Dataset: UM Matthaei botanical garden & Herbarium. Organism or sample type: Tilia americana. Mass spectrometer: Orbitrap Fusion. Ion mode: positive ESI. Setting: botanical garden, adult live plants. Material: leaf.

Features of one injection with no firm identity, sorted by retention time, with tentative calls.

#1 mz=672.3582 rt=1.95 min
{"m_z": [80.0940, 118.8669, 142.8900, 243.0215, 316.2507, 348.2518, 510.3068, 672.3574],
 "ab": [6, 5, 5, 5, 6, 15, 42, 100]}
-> Mass differences fit C6H10O5 to 510.3068, C12H20O10 to 348.2518.

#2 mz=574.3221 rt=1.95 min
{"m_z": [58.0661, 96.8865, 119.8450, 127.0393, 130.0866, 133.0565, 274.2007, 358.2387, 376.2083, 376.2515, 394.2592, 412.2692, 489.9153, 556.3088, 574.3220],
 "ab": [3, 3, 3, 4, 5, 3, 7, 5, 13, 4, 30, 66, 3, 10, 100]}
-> Mass differences fit C6H10O5 to 412.2692, C6H12O6 to 394.2592. Assigned ions: 556.3088 C28H46NO10+, 412.2692 C22H38NO6+, 394.2592 C22H36NO5+, 274.2007 C14H28NO4+, 130.0866 C6H12NO2+, 127.0393 C6H7O3+. Ion C28H48NO11+, likely [M+H]+ of C28H47NO11; structure open. Confidence 0.84.

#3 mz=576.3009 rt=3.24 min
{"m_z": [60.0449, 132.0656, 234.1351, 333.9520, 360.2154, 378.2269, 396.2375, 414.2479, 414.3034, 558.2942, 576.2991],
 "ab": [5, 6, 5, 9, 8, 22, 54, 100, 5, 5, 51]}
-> Mass differences fit C6H10O5 to 414.2479, C6H12O6 to 396.2375. Ion C27H46NO12+, likely [M+H]+ of C27H45NO12; structure open. Confidence 0.87.
Chance of each structure for C27H45NO12 [M+H]+: OCC1NC(C(O)C(O)CCCCCCC(O)C(O)c2ccccc2)C(OC2OC(CO)C(O)C(O)C2O)C1O, p=10%; OCC1NC(C(O)CCCCCCC(O)C(O)Cc2ccc(O)cc2)C(OC2OC(CO)C(O)C(O)C2O)C1O (in silico), p=4%; not listed, p=86%
